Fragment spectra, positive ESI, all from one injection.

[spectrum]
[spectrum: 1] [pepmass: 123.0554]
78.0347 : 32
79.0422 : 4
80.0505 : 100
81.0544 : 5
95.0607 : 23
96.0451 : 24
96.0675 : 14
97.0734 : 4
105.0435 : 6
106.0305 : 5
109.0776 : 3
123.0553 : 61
Ion formula probably C6H7N2O+. The call may need more than this one scan. Estimated probability 0.54. RT 0.4 min.
Possible structures for C6H6N2O [M+H]+ (probability): 4H-pyridine-4-carboxamide, NC(=O)C1C=C=NC=C1, p=9%; Nicotinamide, NC(=O)c1cccnc1, p=7%; something else, p=84%
Fragment ions: m/z 123.0553 C6H7N2O+ precursor; m/z 105.0435 C6H5N2+; m/z 96.0451 C5H6NO+; m/z 95.0607 C5H7N2+; m/z 80.0505 C5H6N+; m/z 78.0347 C5H4N+

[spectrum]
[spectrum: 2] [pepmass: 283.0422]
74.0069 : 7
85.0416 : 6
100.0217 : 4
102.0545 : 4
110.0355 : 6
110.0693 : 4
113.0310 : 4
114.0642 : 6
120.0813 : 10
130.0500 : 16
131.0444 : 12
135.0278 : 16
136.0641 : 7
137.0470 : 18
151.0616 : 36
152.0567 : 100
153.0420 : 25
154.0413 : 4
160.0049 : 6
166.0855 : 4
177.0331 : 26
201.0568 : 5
Fragments with one fitting formula: 130.0500 C5H8NO3+. RT 0.5 min.

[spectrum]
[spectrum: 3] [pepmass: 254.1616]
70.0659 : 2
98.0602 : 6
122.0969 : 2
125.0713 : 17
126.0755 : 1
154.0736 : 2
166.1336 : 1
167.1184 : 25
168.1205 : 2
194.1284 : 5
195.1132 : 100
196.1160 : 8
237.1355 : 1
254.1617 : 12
Tentatively Verpacamide A, NC(N)=NCCCC1NC(=O)C2CCCN2C1=O or a related isomer (C11H19N5O2, [M+H]+). Class: Carboxylic acids and derivatives. Estimated probability 0.59. RT 0.4 min.
Possible structures for C11H19N5O2 [M+H]+ (probability): Verpacamide A, NC(N)=NCCCC1NC(=O)C2CCCN2C1=O, p=59%; something else, p=41%
Fragment ions: m/z 254.1617 C11H20N5O2+ precursor; m/z 195.1132 C10H15N2O2+; m/z 194.1284 C10H16N3O+; m/z 167.1184 C9H15N2O+; m/z 125.0713 C6H9N2O+; m/z 98.0602 C5H8NO+

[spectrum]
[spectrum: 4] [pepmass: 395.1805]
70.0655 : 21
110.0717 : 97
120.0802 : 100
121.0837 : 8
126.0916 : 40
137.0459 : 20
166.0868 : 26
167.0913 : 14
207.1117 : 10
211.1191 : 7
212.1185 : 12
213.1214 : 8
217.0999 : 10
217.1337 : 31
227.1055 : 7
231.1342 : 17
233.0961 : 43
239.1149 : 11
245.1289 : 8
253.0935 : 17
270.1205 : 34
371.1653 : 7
Fragments with one fitting formula: 70.0655 C4H8N+. Tentative formulas, best first: C19H27N2O7+ (94% of fragment height). RT 0.5 min.

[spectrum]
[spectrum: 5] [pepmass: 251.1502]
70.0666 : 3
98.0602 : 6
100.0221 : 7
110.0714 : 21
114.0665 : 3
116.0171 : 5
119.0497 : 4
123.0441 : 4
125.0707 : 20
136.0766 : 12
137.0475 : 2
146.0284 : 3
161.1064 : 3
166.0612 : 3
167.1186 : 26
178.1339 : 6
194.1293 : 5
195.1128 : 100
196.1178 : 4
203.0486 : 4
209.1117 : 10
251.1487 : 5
Fragments with one fitting formula: 136.0766 C8H10NO+. Tentative formulas, best first: C12H19N4O2+ (74% of fragment height). RT 0.5 min.

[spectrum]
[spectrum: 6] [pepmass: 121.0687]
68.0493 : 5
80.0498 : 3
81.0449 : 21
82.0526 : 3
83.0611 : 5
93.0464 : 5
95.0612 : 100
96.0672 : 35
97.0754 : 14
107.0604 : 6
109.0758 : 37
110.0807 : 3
No confident match or formula. RT 0.2 min.

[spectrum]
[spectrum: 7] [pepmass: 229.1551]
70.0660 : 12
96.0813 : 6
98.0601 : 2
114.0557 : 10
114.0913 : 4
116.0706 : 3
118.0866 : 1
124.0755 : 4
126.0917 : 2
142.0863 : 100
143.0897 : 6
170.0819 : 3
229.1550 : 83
Tentatively Tmap, CC(C(=O)N1CCCC1C(=O)[O-])[N+](C)(C)C (C11H21N2O3, [M]+). Estimated probability 0.69. RT 0.4 min.
Possible structures (probability): Tmap, CC(C(=O)N1CCCC1C(=O)[O-])[N+](C)(C)C as [M]+, p=69%; C[N+](C)(C)CCC(=O)N1CCCC1C(=O)O as [M]+ (in silico), p=3%; something else, p=28%
Fragment ions: m/z 229.1550 C11H21N2O3+ precursor; m/z 142.0863 C7H12NO2+; m/z 124.0755 C7H10NO+; m/z 114.0557 C5H8NO2+; m/z 96.0813 C6H10N+; m/z 70.0660 C4H8N+

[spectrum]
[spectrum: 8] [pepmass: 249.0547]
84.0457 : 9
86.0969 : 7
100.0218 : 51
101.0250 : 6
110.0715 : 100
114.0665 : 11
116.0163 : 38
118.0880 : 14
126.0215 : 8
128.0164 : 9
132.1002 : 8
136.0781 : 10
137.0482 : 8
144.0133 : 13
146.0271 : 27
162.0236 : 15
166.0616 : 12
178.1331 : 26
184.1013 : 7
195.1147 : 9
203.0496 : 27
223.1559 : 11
Ion C8H13N2O5S+, likely [M+H]+ of C8H12N2O5S; structure open. Class: Carboxylic acids and derivatives. Estimated probability 0.75. RT 0.5 min.
Possible structures for C8H12N2O5S [M+H]+ (probability): O=C(O)CNC(=O)C1CSCC(C(=O)O)N1 (in silico), p=8%; CC1(C(=O)O)NC(C(=O)NCC(=O)O)CS1 (in silico), p=4%; something else, p=88%
Fragment ions: m/z 203.0496 C7H11N2O3S+; m/z 146.0271 C5H8NO2S+; m/z 128.0164 C5H6NOS+; m/z 126.0215 C2H8NO3S+; m/z 116.0163 C4H6NOS+; m/z 100.0218 C4H6NS+; m/z 86.0969 C5H12N+; m/z 84.0457 C4H6NO+

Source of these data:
Source given for the study: food metagenome
Acquired on: maXis
Preparation in this study: Standard ethanol extraction; C18 reversed-phase UHPLC on a Bruker maXis Impact, positive-mode LC-MS/MS.
Extract: ethanol
Method: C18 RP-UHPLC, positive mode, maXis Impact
Material: chicken and gravy baby food
Project: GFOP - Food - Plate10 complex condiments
